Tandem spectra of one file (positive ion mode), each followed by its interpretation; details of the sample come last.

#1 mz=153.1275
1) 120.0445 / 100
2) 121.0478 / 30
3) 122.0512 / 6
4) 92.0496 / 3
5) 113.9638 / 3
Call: Tentative composition C10H17O+. Some main peaks are unassigned, so the spectrum may be mixed. The spectrum may be mixed. It comes off at 502 s. Collision energy 40.

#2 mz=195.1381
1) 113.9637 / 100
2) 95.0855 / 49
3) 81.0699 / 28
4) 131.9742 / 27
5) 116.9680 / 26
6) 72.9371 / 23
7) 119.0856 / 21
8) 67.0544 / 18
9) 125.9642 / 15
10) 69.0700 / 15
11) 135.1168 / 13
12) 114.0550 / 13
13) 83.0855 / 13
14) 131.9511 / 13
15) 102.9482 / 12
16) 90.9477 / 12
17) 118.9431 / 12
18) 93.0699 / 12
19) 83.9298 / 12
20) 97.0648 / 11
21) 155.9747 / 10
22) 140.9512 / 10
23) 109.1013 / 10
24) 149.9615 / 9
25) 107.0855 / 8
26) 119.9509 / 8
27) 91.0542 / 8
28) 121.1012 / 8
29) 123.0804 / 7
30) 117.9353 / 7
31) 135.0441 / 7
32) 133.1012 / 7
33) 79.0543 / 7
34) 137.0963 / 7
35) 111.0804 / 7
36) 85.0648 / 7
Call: Likely formula C12H18O2 ([M+H]+, ion C12H19O2+). Some main peaks are unassigned, so the spectrum may be mixed. The spectrum may be mixed. It comes off at 498 s. Collision energy 40.

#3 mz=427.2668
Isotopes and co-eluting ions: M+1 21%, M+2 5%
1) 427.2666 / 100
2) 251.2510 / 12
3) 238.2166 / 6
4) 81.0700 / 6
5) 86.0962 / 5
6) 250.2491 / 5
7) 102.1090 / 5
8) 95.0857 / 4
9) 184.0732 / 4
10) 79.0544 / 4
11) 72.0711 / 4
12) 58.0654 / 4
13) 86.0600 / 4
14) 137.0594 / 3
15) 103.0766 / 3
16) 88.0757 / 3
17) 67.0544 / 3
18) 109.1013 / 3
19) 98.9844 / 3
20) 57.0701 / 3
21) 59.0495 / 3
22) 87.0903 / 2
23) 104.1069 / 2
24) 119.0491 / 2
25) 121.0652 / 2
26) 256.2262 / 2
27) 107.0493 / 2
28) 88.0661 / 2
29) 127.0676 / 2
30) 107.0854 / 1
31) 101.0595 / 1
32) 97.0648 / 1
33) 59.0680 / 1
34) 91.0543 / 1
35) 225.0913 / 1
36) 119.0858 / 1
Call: Fragments with one fitting formula: 121.0652 C8H9O+, 119.0858 C9H11+, 109.1013 C8H13+, 107.0854 C8H11+, 107.0493 C7H7O+, 104.1069 C5H14NO+, 101.0595 C5H9O2+, 97.0648 C6H9O+, 95.0857 C7H11+, 91.0543 C7H7+, 88.0757 C4H10NO+, 86.0962 C5H12N+, 86.0600 C4H8NO+, 81.0700 C6H9+, 79.0544 C6H7+, 67.0544 C5H7+, 59.0495 C3H7O+, 58.0654 C3H8N+, 57.0701 C4H9+. It comes off at 503 s. Collision energy 40.

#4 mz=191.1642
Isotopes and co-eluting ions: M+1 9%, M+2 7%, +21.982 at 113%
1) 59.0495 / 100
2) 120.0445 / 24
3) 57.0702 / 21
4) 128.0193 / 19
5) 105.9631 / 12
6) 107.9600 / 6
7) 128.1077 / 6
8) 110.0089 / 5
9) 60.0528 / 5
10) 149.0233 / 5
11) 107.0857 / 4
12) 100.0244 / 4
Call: Likely formula C10H22O3 ([M+H]+, ion C10H23O3+). It comes off at 501 s. Collision energy 40.
Chance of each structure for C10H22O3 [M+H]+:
- 1-(1-butoxypropan-2-yloxy)propan-2-ol, CCCCOCC(C)OCC(C)O, p=0.17
- something else, p=0.83
Peaks:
- 59.0495 C3H7O+
- 57.0702 C4H9+

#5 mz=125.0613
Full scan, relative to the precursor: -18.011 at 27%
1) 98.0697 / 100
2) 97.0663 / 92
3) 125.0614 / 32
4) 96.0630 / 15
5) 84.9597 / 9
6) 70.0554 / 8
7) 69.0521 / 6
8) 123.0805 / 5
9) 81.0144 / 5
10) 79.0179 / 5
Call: Losses from the precursor: CO to 97.0663. It comes off at 501 s. Collision energy 40.

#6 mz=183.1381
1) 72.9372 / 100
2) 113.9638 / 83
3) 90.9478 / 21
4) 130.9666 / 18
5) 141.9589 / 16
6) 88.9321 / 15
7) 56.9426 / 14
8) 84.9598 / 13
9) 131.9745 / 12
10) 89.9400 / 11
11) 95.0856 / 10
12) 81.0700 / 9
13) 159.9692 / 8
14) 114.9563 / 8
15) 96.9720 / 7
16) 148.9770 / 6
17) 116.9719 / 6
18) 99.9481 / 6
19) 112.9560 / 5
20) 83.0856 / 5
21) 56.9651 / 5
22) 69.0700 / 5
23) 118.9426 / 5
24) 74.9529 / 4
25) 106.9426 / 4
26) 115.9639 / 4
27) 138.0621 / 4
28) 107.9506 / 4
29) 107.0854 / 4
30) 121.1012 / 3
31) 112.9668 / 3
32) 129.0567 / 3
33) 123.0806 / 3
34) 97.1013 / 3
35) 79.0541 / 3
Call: Ion formula C11H19O2+; adduct and structure open. This ion alone may not settle the call. Some main peaks are unassigned, so the spectrum may be mixed. The spectrum may be mixed. It comes off at 500 s. Collision energy 40.

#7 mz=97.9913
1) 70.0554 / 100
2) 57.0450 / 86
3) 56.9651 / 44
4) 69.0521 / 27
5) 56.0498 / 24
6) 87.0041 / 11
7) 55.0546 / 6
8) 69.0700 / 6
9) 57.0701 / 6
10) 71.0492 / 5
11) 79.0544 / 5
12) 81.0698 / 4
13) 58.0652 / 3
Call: Unassigned. The spectrum may be mixed. It comes off at 504 s. Collision energy 40.

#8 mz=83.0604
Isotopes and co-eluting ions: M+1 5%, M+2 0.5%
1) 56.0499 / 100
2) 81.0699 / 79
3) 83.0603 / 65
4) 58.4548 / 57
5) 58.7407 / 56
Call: Likely formula C4H6N2 ([M+H]+, ion C4H7N2+). Some main peaks are unassigned, so the spectrum may be mixed. It comes off at 499 s. Collision energy 40.

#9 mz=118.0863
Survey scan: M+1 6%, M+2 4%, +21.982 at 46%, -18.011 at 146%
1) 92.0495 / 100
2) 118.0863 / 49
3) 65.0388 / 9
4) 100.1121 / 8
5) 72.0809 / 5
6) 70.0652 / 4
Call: Ion formula C5H12NO2+; adduct and structure open. Some main peaks are unassigned, so the spectrum may be mixed. It comes off at 501 s. Collision energy 40.

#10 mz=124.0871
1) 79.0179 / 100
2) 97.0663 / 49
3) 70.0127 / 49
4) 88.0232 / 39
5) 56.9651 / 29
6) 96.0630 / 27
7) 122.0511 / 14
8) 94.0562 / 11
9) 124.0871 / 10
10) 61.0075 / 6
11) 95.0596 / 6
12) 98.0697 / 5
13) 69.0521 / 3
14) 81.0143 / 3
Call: Tentative composition C6H10N3+. This ion alone may not settle the call. Some main peaks are unassigned, so the spectrum may be mixed. The spectrum may be mixed. It comes off at 502 s. Collision energy 40.

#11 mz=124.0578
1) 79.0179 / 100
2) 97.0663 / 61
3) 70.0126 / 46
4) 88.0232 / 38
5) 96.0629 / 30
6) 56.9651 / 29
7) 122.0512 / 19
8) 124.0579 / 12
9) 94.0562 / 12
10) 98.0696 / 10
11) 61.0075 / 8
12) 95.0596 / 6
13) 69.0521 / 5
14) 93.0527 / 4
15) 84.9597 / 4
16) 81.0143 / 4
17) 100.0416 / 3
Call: Losses from the precursor: CO to 96.0629. It comes off at 503 s. Collision energy 40.

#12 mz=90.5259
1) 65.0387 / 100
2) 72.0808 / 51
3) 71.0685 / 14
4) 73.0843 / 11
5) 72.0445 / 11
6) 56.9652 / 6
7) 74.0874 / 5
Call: No confident match or formula. The spectrum may be mixed. It comes off at 503 s. Collision energy 40.

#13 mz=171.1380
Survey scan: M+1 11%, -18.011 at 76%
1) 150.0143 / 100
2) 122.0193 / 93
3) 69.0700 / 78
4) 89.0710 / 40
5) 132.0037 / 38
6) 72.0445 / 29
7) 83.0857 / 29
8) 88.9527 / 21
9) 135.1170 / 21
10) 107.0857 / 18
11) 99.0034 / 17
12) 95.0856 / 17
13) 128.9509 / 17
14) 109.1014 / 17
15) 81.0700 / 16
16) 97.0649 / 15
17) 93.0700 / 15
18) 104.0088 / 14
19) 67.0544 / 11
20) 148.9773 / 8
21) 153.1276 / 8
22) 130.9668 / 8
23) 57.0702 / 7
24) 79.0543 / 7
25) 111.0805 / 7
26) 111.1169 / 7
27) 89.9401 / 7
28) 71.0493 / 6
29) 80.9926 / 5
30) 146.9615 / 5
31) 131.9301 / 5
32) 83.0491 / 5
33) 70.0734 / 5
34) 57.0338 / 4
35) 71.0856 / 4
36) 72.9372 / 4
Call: Likely formula C10H18O2 ([M+H]+, ion C10H19O2+). Some main peaks are unassigned, so the spectrum may be mixed. It comes off at 502 s. Collision energy 40.

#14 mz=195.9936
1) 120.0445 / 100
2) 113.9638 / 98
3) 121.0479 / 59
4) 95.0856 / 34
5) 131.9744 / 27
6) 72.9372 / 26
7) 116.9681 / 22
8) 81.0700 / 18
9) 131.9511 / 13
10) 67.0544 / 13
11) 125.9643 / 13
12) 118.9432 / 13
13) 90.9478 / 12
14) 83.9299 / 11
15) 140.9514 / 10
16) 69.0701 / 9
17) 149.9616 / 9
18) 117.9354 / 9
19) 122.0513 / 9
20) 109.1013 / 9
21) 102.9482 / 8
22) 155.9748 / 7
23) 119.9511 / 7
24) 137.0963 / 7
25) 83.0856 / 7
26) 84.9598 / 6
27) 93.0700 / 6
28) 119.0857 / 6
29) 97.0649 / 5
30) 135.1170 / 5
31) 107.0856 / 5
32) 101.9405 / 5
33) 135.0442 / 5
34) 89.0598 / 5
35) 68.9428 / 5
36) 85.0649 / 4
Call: Reads as inorganic or metal-containing ion. This scan alone may not settle the call. It comes off at 502 s. Collision energy 40.

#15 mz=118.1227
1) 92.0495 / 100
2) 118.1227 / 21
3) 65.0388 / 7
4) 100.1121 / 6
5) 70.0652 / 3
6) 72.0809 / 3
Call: Ion formula C6H16NO+; adduct and structure open. Some main peaks are unassigned, so the spectrum may be mixed. The spectrum may be mixed. It comes off at 501 s. Collision energy 40.

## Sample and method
Species: Caenorhabditis elegans
Extract: Unfractionated
Treatment: heat shock
Method: positive mode
Data set: Heatshock response of C. elegans using IROA (II)
Repository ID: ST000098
